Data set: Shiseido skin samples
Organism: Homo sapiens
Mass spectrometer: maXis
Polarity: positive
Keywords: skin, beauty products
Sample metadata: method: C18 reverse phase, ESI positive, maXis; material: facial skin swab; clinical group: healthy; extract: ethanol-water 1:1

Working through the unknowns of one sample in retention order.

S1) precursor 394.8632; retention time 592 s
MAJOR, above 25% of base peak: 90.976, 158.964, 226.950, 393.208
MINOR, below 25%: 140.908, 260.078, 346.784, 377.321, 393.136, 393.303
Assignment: Likely inorganic or metal-containing ion.

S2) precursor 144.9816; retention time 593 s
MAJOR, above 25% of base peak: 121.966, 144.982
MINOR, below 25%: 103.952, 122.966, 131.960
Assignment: Likely inorganic or metal-containing ion.

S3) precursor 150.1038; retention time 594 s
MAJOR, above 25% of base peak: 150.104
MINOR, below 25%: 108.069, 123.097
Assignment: Likely formula C8H11N3 ([M+H]+, ion C8H12N3+). A better scan would help confirm this.
Chance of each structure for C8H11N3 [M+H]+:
2-methyl-3aH-pyrazolo[1,5-a]pyridin-1-amine, CC1=CC2C=CC=CN2N1N: 0.11
2,3-dihydro-1H-indole-5,7-diamine, Nc1cc(N)c2c(c1)CCN2: 0.04
1,2,3,4-tetrahydroquinoxalin-6-amine, Nc1ccc2c(c1)NCCN2: 0.04
other: 0.81

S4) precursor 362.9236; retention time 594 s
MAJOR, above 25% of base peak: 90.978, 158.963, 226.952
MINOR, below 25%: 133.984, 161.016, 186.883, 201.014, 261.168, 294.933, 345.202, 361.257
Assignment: Likely inorganic or metal-containing ion.

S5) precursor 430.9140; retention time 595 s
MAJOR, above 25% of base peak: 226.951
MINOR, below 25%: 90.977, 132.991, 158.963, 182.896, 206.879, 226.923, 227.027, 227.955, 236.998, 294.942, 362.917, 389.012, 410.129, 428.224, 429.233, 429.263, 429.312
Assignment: Likely inorganic or metal-containing ion.

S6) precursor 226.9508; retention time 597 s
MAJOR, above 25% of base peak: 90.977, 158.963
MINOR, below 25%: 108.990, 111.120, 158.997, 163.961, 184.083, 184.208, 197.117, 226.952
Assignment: Probably not a sample metabolite as such: salt cluster ion, C3HO4F3Na3+.

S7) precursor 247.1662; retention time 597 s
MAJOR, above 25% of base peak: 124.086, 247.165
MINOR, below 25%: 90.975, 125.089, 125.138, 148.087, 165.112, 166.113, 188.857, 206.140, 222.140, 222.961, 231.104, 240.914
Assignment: Ion formula probably C12H19N6+. A better scan would help confirm this.
Peak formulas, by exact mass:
124.086 C6H10N3+
148.087 C8H10N3+ (C4H9N3 lost)
206.140 C10H16N5+ (C2H3N lost)
247.165 C12H19N6+ (precursor)

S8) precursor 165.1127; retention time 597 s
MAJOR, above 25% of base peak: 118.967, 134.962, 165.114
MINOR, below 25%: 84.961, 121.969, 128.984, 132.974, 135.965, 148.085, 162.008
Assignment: Ion formula probably C8H13N4+. A better scan would help confirm this.

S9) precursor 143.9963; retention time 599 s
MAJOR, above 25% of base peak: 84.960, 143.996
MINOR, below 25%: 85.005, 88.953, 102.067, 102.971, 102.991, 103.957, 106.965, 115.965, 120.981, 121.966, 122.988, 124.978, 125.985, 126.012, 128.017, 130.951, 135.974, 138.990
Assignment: Likely inorganic or metal-containing ion.

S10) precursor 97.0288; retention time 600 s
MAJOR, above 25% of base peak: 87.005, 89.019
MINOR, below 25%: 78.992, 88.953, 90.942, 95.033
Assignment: Ion formula probably C5H5O2+. A better scan would help confirm this. Much of the strong signal is not assigned to this ion.

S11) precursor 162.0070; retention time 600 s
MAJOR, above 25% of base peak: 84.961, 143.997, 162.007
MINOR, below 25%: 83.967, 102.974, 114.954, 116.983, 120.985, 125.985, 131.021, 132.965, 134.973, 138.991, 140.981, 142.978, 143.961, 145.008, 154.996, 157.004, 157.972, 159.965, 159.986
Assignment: Likely inorganic or metal-containing ion.

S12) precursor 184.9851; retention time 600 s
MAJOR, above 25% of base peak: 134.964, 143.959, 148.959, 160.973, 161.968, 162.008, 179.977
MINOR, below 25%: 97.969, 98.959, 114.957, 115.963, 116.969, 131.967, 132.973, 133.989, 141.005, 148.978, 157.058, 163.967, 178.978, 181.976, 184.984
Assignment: Likely inorganic or metal-containing ion. A better scan would help confirm this.
